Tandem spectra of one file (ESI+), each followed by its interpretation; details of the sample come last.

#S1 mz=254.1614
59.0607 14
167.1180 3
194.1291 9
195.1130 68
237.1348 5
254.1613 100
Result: [M+H]+ of C11H19N5O2; a weak lead is Verpacamide A, NC(N)=NCCCC1NC(=O)C2CCCN2C1=O or something close to it. The spectrum may be mixed. Retention 6.5 min. CE 30.
Chance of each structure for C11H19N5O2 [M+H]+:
  0.59 Verpacamide A, NC(N)=NCCCC1NC(=O)C2CCCN2C1=O
  0.41 not listed
Annotated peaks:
  59.0607 C2H7N2+
  167.1180 C9H15N2O+ loss of C2H5N3O
  194.1291 C10H16N3O+ loss of CH4N2O
  195.1130 C10H15N2O2+ loss of CH5N3
  237.1348 C11H17N4O2+ loss of NH3
  254.1613 C11H20N5O2+ (precursor)

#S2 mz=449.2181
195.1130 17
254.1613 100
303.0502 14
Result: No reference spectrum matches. Formula: undetermined. Retention 6.5 min. CE 30.

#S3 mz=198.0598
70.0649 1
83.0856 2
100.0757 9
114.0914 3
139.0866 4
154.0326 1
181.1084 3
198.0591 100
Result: [M+H]+ of C6H12FNO3S, probably 2-morpholin-4-ylethanesulfonyl fluoride, O=S(=O)(F)CCN1CCOCC1. The spectrum may be mixed. Retention 6.5 min. CE 30.
Chance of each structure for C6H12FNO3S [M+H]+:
  0.72 2-morpholin-4-ylethanesulfonyl fluoride, O=S(=O)(F)CCN1CCOCC1
  0.28 not listed
Annotated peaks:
  70.0649 C4H8N+
  83.0856 C6H11+
  100.0757 C5H10NO+ methylene-morpholinium
  114.0914 C6H12NO+ (*CCN1CCOCC1)
  154.0326 C4H9FNO2S+ loss of C2H4O
  198.0591 C6H13FNO3S+ (precursor)

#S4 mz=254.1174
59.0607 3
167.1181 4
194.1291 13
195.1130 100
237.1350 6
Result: Tentative composition C8H20N3O4S+. A better scan would help confirm this. The spectrum may be mixed. Retention 6.5 min. CE 30.

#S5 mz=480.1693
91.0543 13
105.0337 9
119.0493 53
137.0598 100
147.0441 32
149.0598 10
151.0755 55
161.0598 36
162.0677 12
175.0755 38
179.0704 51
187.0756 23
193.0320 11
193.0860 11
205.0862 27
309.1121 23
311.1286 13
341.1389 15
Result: Tentative composition C23H30NO8S+. Retention 6.5 min. CE 30.
Annotated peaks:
  91.0543 C7H7+
  105.0337 C7H5O+
  119.0493 C8H7O+
  137.0598 C8H9O2+
  147.0441 C9H7O2+
  149.0598 C9H9O2+
  151.0755 C9H11O2+
  161.0598 C10H9O2+
  162.0677 C10H10O2+•
  175.0755 C11H11O2+
  179.0704 C10H11O3+
  187.0756 C12H11O2+
  193.0320 C10H9O2S+
  193.0860 C11H13O3+
  205.0862 C12H13O3+
  309.1121 C19H17O4+
  311.1286 C19H19O4+
  341.1389 C20H21O5+

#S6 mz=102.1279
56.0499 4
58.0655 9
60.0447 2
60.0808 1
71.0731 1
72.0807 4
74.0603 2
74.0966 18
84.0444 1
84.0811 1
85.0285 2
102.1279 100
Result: Tentatively Triethylamine, CCN(CC)CC (C6H15N, [M+H]+). Likely class: Organonitrogen compounds. Retention 6.5 min. CE 30.
Chance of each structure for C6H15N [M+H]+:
  0.52 Triethylamine, CCN(CC)CC
  0.48 not listed
Annotated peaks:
  58.0655 C3H8N+ loss of C3H8
  72.0807 C4H10N+ loss of C2H6
  74.0966 C4H12N+ loss of C2H4
  102.1279 C6H16N+ (precursor)

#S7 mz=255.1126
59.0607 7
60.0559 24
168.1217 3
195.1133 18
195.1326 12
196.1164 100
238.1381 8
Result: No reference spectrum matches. Ranked ion formulas (unconfirmed): C7H19N4O4S+ (55% of fragment height). Small ions: 59.0607 C2H7N2+. The spectrum may be mixed. Retention 6.5 min. CE 30.

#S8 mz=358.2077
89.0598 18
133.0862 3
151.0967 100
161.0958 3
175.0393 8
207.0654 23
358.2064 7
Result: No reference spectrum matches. Ranked ion formulas (unconfirmed): C14H32NO9+ (76% of fragment height). If C14H32NO9+: fragment formulas: 175.0393 C10H7O3+, 151.0967 C6H15O4+, 89.0598 C4H9O2+. Retention 6.5 min. CE 30.

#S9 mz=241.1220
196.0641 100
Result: Ion formula C8H21N2O4S+; adduct and structure open. A better scan would help confirm this. Retention 6.5 min. CE 30.
Annotated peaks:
  196.0641 C6H14NO4S+ loss of C2H7N

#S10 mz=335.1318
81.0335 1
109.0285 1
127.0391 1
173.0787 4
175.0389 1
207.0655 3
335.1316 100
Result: Tentative composition C12H24NaO9+. A better scan would help confirm this. Retention 6.5 min. CE 30.
Annotated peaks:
  81.0335 C5H5O+
  109.0285 C6H5O2+
  127.0391 C6H7O3+
  173.0787 C6H14NaO4+
  175.0389 C10H7O3+
  207.0655 C11H11O4+
  335.1316 C12H24NaO9+ (precursor)

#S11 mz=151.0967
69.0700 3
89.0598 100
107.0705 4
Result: [M+H]+ of C6H14O4, probably Triethylene glycol, OCCOCCOCCO. Retention 6.5 min. CE 30.
Chance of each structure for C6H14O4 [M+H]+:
  0.79 Triethylene glycol, OCCOCCOCCO
  0.21 not listed
Annotated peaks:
  89.0598 C4H9O2+ (*CCOCCO)
  107.0705 C4H11O3+ loss of C2H4O

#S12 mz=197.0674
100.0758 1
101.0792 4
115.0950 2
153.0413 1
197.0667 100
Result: Ion formula C6H14NO4S+; adduct and structure open. The selected precursor is its M+1 isotope peak. Retention 6.5 min. CE 30.

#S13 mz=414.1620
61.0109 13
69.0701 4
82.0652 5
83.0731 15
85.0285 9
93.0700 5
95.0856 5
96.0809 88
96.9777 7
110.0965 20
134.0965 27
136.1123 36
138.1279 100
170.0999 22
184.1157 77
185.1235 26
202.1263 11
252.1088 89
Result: Ion C16H32NO7S2+, likely [M+H]+ of C16H31NO7S2; structure open. Retention 6.5 min. CE 30.
Chance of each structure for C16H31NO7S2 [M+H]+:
  0.15 CS(=O)CCCCCCCCC(=NO)SC1OC(CO)C(O)C(O)C1O
  0.85 not listed
Annotated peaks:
  61.0109 C2H5S+
  82.0652 C5H8N+
  85.0285 C4H5O2+
  93.0700 C7H9+
  95.0856 C7H11+
  96.0809 C6H10N+
  96.9777 CH5OS2+
  110.0965 C7H12N+
  134.0965 C9H12N+
  136.1123 C9H14N+
  138.1279 C9H16N+
  170.0999 C9H16NS+
  184.1157 C10H18NS+
  202.1263 C10H20NOS+
  252.1088 C10H22NO2S2+

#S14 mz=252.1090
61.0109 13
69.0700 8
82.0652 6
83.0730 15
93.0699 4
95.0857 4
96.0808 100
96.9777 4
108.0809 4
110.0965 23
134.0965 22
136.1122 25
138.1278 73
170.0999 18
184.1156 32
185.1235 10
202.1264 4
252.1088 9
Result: Tentative composition C10H22NO2S2+. This ion alone may not settle the call. Retention 6.5 min. CE 30.
Annotated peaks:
  61.0109 C2H5S+
  69.0700 C5H9+
  82.0652 C5H8N+
  93.0699 C7H9+
  96.0808 C6H10N+
  110.0965 C7H12N+
  134.0965 C9H12N+
  136.1122 C9H14N+
  138.1278 C9H16N+
  170.0999 C9H16NS+ loss of CH6O2S
  184.1156 C10H18NS+ loss of H4O2S
  202.1264 C10H20NOS+ loss of H2OS
  252.1088 C10H22NO2S2+ (precursor)

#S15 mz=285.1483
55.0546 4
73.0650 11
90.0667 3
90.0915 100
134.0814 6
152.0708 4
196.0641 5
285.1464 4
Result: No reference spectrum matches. Ranked ion formulas (unconfirmed): C10H25N2O5S+ (87% of fragment height). Small ions: 134.0814 C5H12NO3+, 90.0915 C4H12NO+, 73.0650 C4H9O+. Retention 6.6 min. CE 30.

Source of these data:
Source: Arabidopsis thaliana
MS platform: Thermo Q Exactive HF hybrid Orbitrap
Sample: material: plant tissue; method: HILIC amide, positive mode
Study: Arabidopsis Nit1 knockout metabolomics
Accession: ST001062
